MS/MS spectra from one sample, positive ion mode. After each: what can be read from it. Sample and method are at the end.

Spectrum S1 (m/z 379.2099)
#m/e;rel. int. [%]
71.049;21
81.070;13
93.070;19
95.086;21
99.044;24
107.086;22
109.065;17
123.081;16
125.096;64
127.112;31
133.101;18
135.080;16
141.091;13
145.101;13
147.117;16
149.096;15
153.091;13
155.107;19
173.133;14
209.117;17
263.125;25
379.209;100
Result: Fragments with one fitting formula: 127.112 C8H15O+, 107.086 C8H11+, 99.044 C5H7O2+, 95.086 C7H11+, 71.049 C4H7O+. Formula: undetermined. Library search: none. RT 247 s.

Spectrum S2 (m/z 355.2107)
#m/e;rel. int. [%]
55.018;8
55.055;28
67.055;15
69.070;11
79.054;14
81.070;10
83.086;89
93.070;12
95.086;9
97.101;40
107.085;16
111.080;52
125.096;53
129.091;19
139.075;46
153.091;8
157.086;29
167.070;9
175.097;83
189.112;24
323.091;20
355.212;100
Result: Fragments: 175.097 C8H15O4+, 157.086 C8H13O3+, 139.075 C8H11O2+, 111.080 C7H11O+, 97.101 C7H13+, 83.086 C6H11+. Ion formula probably C19H31O6+. RT 248 s.

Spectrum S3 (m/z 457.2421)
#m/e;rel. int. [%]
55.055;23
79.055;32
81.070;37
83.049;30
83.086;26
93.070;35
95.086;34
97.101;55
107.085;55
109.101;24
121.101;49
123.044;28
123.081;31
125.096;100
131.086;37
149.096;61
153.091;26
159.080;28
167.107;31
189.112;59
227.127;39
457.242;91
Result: Fragment formulas: 189.112 C9H17O4+, 149.096 C10H13O+, 107.085 C8H11+, 97.101 C7H13+. Ion formula probably C23H37O9+. RT 248 s.

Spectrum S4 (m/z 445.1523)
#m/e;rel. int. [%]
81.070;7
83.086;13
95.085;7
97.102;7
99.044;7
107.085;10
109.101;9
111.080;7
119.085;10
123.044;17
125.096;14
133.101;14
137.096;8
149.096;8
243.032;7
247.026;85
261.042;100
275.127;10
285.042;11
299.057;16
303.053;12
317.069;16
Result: Fragments with one fitting formula: 123.044 C7H7O2+, 119.085 C9H11+, 109.101 C8H13+, 107.085 C8H11+, 83.086 C6H11+. Ranked ion formulas (unconfirmed): C20H29O9S+, score 0.29; C23H26ClN2O5+, score 0.22. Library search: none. RT 248 s.

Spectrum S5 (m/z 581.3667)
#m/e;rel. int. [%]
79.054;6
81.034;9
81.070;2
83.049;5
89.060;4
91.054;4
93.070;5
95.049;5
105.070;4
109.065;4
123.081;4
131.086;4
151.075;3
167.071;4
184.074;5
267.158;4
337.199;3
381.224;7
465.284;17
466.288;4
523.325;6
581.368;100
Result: Fragments with one fitting formula: 95.049 C6H7O+, 93.070 C7H9+, 83.049 C5H7O+, 81.034 C5H5O+, 79.054 C6H7+. Ranked ion formulas (unconfirmed): C30H54NaO9+, score 0.08. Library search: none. RT 249 s.

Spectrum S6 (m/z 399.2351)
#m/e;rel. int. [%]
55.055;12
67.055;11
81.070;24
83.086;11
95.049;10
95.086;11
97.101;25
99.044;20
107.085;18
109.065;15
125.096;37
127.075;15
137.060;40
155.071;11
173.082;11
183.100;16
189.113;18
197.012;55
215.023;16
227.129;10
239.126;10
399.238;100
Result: Fragments: 137.060 C8H9O2+, 99.044 C5H7O2+, 97.101 C7H13+, 81.070 C6H9+. Ion formula probably C19H36NaO7+. RT 249 s.

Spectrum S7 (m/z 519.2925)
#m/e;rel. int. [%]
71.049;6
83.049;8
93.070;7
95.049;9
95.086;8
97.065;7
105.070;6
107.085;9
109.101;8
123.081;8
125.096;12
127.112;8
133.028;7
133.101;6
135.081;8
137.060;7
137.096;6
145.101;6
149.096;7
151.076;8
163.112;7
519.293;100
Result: Assigned ions: 135.081 C9H11O+, 127.112 C8H15O+, 107.085 C8H11+, 95.086 C7H11+, 95.049 C6H7O+, 83.049 C5H7O+. C27H44NaO8+; most likely C27H44O8 as [M+Na]+. No structure assigned. RT 249 s.
Candidates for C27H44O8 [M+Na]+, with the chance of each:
- 0.07 muristerone a, CC(C)CCC(O)C(C)(O)C1CCC2(O)C3=CC(=O)C4(O)CC(O)C(O)CC4(C)C3C(O)CC12C
- 0.06 CC(C)(O)CCC(O)C(C)(O)C1CCC2(O)C3=CC(=O)C4(O)CC(O)C(O)CC4(C)C3CCC12C
- 0.06 Turkesterone, CC(C)(O)CCC(O)C(C)(O)C1CCC2(O)C3=CC(=O)C4CC(O)C(O)CC4(C)C3C(O)CC12C
- 0.81 other

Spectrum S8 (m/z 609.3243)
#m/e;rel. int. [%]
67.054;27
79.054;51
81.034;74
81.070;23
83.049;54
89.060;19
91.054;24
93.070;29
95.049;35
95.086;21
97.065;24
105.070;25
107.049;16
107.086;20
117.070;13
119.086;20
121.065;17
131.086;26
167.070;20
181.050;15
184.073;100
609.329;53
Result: Fragments with one fitting formula: 95.049 C6H7O+, 93.070 C7H9+, 83.049 C5H7O+, 81.034 C5H5O+, 79.054 C6H7+. Ranked ion formulas (unconfirmed): C32H49O11+, score 0.20. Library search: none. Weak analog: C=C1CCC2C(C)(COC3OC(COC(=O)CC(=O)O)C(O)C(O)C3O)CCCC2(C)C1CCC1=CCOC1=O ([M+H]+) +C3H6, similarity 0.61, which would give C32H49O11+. RT 250 s.

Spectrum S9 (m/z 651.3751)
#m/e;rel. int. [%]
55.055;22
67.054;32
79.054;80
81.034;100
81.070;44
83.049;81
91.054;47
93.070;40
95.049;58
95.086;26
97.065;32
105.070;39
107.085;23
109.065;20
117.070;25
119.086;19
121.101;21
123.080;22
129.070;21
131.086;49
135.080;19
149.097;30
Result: Fragments with one fitting formula: 131.086 C10H11+, 95.049 C6H7O+, 83.049 C5H7O+, 81.034 C5H5O+, 79.054 C6H7+. Ranked ion formulas (unconfirmed): C35H55O11+, score 0.20. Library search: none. RT 250 s.

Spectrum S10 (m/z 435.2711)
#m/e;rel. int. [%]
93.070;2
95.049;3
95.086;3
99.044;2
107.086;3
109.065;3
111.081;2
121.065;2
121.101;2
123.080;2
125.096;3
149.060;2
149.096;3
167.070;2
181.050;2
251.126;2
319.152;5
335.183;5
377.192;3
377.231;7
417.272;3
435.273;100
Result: Fragments with one fitting formula: 149.096 C10H13O+, 109.065 C7H9O+, 107.086 C8H11+, 95.086 C7H11+, 95.049 C6H7O+. Formula: undetermined. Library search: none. RT 250 s.

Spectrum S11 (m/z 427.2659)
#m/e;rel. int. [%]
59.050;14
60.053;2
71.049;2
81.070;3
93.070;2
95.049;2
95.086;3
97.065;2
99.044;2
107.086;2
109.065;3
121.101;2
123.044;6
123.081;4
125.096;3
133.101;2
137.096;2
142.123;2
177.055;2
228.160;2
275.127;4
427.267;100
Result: Fragments with one fitting formula: 123.044 C7H7O2+, 109.065 C7H9O+, 95.086 C7H11+, 81.070 C6H9+, 59.050 C3H7O+. Formula: undetermined. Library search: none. RT 250 s.

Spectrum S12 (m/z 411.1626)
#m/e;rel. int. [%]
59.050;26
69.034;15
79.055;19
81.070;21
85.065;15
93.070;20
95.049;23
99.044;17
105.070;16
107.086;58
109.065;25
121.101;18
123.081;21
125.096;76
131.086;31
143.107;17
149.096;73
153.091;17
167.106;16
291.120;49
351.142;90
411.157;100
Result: Precursor loses C2H4O2 to 351.142. Fragments with one fitting formula: 149.096 C10H13O+, 131.086 C10H11+, 109.065 C7H9O+, 107.086 C8H11+, 59.050 C3H7O+. Ranked ion formulas (unconfirmed): C24H27O4S+, score 0.30; C18H28NaO9+, score 0.28. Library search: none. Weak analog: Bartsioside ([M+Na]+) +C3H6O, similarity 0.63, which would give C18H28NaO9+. RT 252 s.

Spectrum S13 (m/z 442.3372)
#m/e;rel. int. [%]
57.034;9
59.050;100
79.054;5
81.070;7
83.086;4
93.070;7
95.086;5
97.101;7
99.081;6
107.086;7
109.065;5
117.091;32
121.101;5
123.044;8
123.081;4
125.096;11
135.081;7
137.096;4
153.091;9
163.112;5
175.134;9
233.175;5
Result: Fragments: 175.134 C9H19O3+, 117.091 C6H13O2+, 59.050 C3H7O+. [M+NH4]+ of C21H44O8; best candidate, uncertain: PPG (7), CC(O)COC(C)COC(C)COC(C)COC(C)COC(C)COC(C)CO. Likely class: Organooxygen compounds. RT 253 s.
Candidates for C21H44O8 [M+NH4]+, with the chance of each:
- 0.69 PPG (7), CC(O)COC(C)COC(C)COC(C)COC(C)COC(C)COC(C)CO
- 0.05 CC(O)COCC(C)OCC(C)OCC(C)OCC(C)OCC(C)OCC(C)O
- 0.26 other

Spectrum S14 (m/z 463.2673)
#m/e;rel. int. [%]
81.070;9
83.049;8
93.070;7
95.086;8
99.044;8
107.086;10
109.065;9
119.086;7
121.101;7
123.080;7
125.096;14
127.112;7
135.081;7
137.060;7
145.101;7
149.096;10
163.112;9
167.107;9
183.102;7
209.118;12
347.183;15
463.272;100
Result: Fragments with one fitting formula: 163.112 C11H15O+, 149.096 C10H13O+, 109.065 C7H9O+, 107.086 C8H11+, 81.070 C6H9+. Formula: undetermined. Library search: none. RT 253 s.

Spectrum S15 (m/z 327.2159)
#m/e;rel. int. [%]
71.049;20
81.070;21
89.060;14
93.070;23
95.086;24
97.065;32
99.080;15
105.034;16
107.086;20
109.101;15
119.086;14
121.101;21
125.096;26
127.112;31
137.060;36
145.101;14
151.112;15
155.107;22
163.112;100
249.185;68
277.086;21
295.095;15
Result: Main product ions: 249.185 C16H25O2+, 163.112 C11H15O+. C18H31O5+; most likely C18H30O5 as [M+H]+. No structure assigned. RT 253 s.

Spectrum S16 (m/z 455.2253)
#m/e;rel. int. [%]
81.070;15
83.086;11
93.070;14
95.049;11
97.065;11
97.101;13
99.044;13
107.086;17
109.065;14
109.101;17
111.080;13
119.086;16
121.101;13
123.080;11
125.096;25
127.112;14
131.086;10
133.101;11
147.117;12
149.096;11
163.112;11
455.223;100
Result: Ion formula probably C21H36NaO9+. This ion alone may not settle the call. RT 254 s.

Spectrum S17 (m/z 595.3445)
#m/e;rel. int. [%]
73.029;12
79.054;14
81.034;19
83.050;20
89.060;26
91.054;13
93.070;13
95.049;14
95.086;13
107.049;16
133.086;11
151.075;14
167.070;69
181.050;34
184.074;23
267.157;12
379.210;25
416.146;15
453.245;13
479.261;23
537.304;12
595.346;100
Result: Fragments with one fitting formula: 107.049 C7H7O+, 89.060 C4H9O2+, 83.050 C5H7O+, 81.034 C5H5O+, 79.054 C6H7+. Often a marker: 89.060 (polyethylene glycol unit); isomers are possible. Ranked ion formulas (unconfirmed): C30H52NaO10+, score 0.26. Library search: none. RT 254 s.

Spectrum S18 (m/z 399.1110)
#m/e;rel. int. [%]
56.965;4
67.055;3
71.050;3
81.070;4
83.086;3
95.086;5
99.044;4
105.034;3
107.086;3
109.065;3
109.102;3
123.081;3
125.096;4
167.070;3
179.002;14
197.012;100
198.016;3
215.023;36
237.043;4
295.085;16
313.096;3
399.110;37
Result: Ranked ion formulas (unconfirmed): C18H23O8S+, score 0.63. The first would be C18H22O8S as [M+H]+. If C18H23O8S+: assigned ions: 295.085 C11H19O7S+, 215.023 C5H11O7S+, 197.012 C5H9O6S+, 179.002 C5H7O5S+, 95.086 C7H11+, 81.070 C6H9+. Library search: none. RT 254 s.

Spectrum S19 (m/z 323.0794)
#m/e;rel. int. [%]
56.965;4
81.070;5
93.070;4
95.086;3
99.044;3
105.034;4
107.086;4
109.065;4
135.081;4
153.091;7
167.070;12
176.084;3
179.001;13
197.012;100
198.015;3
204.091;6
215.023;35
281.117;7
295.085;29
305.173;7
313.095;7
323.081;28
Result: Reads as metal adduct ion. This scan alone may not settle the call. RT 254 s.

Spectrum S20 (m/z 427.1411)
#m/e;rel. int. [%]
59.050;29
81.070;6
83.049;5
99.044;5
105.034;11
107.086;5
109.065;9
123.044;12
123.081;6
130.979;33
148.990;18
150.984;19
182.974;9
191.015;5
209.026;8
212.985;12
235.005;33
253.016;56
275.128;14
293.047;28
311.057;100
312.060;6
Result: Fragments with one fitting formula: 123.044 C7H7O2+, 109.065 C7H9O+, 107.086 C8H11+, 81.070 C6H9+, 59.050 C3H7O+. Formula: undetermined. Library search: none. RT 255 s.

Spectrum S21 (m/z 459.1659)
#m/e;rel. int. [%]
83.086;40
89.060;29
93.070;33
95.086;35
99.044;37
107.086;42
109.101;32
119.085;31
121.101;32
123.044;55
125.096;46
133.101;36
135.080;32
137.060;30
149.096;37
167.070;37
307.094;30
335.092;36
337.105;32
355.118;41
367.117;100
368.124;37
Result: Fragments with one fitting formula: 149.096 C10H13O+, 107.086 C8H11+, 99.044 C5H7O2+, 95.086 C7H11+, 83.086 C6H11+. Ranked ion formulas (unconfirmed): C25H23N4O5+, score 0.34. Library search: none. RT 256 s.

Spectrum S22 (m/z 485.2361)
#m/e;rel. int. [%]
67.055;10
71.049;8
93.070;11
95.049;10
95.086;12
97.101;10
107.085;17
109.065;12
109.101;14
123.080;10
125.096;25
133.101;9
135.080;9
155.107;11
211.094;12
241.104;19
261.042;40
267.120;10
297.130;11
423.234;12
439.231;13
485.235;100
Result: Precursor loses CH2O2 to 439.231. Ion formula probably C22H38NaO10+. This ion alone may not settle the call. RT 257 s.

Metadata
Mass spectrometer: Q Exactive
Run type: blank
Method: C18 RP-UHPLC Q Exactive positive
Title: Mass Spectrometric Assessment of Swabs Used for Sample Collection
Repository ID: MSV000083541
